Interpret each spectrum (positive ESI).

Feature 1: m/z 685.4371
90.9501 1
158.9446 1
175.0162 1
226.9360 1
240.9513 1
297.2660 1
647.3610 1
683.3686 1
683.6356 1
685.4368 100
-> Ion formula C42H63NaO4P+; adduct and structure open. Another ion of the same compound would help confirm this. tR 475 s.

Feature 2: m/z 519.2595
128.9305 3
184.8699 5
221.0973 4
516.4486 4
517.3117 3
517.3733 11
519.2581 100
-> Ion formula probably C27H34F3N4O3+. A better scan would help confirm this. tR 440 s.

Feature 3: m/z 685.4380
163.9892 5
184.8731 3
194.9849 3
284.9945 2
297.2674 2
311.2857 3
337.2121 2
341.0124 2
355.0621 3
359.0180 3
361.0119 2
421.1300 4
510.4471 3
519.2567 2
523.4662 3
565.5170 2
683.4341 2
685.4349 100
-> Ion formula C42H63NaO4P+; adduct and structure open. Another ion of the same compound would help confirm this. tR 413 s.

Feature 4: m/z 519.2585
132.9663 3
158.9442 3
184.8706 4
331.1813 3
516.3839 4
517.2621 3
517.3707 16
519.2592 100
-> Ion formula probably C27H34F3N4O3+. A better scan would help confirm this. tR 453 s.

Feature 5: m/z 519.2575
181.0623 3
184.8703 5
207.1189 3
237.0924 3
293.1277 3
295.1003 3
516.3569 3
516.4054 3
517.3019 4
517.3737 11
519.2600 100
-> Ion formula probably C27H34F3N4O3+. A better scan would help confirm this. tR 448 s.

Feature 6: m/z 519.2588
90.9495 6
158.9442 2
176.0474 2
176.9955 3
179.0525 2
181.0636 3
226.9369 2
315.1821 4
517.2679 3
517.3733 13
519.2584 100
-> Ion formula probably C27H34F3N4O3+. A better scan would help confirm this. tR 490 s.

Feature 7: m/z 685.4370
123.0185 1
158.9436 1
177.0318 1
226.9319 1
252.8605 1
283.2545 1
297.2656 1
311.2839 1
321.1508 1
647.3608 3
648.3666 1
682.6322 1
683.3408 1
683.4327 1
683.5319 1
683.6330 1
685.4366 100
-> Ion formula C42H63NaO4P+; adduct and structure open. Another ion of the same compound would help confirm this. tR 470 s.

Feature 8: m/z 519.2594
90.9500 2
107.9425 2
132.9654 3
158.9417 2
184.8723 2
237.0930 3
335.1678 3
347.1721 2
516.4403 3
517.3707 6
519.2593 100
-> Ion formula probably C27H34F3N4O3+. A better scan would help confirm this. tR 489 s.

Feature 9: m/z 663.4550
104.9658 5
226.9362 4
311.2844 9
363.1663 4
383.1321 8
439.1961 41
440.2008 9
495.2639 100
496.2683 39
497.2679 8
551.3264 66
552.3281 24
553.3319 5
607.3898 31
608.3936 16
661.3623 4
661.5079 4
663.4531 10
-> Ion formula C42H64O4P+; adduct and structure open. A better scan would help confirm this. tR 504 s.

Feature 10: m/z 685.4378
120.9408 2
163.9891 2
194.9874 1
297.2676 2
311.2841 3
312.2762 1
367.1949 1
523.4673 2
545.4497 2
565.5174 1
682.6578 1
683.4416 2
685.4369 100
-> Ion formula C42H63NaO4P+; adduct and structure open. Another ion of the same compound would help confirm this. tR 418 s.

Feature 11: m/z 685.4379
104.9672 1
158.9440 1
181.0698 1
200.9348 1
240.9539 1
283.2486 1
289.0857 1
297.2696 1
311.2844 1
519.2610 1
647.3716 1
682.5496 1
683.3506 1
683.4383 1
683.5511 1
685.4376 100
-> Ion formula probably C42H63NaO4P+. Another ion of the same compound would help confirm this. tR 473 s.

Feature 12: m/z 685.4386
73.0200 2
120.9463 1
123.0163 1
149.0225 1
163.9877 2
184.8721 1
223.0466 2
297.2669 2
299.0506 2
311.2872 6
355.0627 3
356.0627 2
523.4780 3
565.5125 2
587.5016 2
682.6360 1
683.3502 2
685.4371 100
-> Ion formula probably C42H63NaO4P+. Another ion of the same compound would help confirm this. tR 415 s.

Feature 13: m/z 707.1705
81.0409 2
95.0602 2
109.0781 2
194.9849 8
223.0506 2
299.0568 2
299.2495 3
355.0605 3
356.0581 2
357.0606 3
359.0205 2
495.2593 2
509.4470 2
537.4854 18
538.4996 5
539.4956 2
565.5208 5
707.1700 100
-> Low-mass fragments fit 95.0602 C5H7N2+. No formula scored well. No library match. tR 415 s.

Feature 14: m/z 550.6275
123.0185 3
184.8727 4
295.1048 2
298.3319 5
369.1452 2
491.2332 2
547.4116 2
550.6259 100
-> Likely inorganic or metal-containing ion. A better scan would help confirm this. tR 435 s.

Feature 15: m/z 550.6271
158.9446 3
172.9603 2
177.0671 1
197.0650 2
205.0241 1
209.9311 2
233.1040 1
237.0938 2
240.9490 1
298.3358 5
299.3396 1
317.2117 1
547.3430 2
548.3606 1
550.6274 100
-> Likely inorganic or metal-containing ion. A better scan would help confirm this. tR 483 s.

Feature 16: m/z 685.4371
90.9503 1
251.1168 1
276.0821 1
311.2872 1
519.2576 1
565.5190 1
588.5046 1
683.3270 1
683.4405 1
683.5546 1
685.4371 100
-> Ion formula probably C37H67O7P2+. A better scan would help confirm this. tR 433 s.

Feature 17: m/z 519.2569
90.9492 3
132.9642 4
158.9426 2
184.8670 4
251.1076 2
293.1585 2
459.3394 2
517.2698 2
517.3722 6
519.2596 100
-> Ion formula probably C27H34F3N4O3+. A better scan would help confirm this. tR 454 s.

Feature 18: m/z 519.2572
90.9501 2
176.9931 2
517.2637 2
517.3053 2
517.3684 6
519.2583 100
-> Ion formula probably C26H40NaO9+. A better scan would help confirm this. tR 485 s.

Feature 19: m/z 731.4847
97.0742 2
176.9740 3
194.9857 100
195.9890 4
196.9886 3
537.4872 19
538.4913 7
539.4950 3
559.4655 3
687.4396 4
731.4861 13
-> Ion formula probably C37H73NaO10P+. Another ion of the same compound would help confirm this. tR 415 s.

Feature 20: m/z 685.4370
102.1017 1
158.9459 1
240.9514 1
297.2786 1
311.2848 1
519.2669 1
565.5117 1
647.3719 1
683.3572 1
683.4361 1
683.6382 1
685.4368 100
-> Ion formula C42H63NaO4P+; adduct and structure open. Another ion of the same compound would help confirm this. tR 472 s.

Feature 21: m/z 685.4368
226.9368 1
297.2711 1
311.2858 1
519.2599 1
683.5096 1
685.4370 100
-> Ion formula probably C37H67O7P2+. A better scan would help confirm this. tR 439 s.

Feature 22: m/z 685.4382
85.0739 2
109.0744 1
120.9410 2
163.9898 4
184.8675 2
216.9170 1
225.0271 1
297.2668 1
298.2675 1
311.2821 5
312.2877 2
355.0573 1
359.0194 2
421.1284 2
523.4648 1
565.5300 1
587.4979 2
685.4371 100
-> Ion formula C42H63NaO4P+; adduct and structure open. Another ion of the same compound would help confirm this. tR 417 s.

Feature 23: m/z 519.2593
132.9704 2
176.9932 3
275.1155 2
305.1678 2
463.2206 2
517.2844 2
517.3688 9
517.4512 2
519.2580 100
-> Ion formula probably C27H34F3N4O3+. A better scan would help confirm this. tR 487 s.

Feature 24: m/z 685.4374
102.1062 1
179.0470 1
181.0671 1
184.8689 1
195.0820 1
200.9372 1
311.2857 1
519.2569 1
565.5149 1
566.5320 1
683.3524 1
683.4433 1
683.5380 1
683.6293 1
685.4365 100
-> Ion formula probably C37H67O7P2+. A better scan would help confirm this. tR 434 s.

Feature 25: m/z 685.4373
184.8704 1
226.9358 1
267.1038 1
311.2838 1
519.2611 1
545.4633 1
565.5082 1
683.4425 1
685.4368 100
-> Ion formula probably C37H67O7P2+. A better scan would help confirm this. tR 436 s.

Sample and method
Source: Staphylococcus sp.
Mass spectrometer: impact HD
Setting: human skin isolate
Material: culture extract of skin isolate
Extract: SPE HLB, 100% MeOH elution
Medium: TSB
Dataset: Human Skin Microbiome Isolates
MassIVE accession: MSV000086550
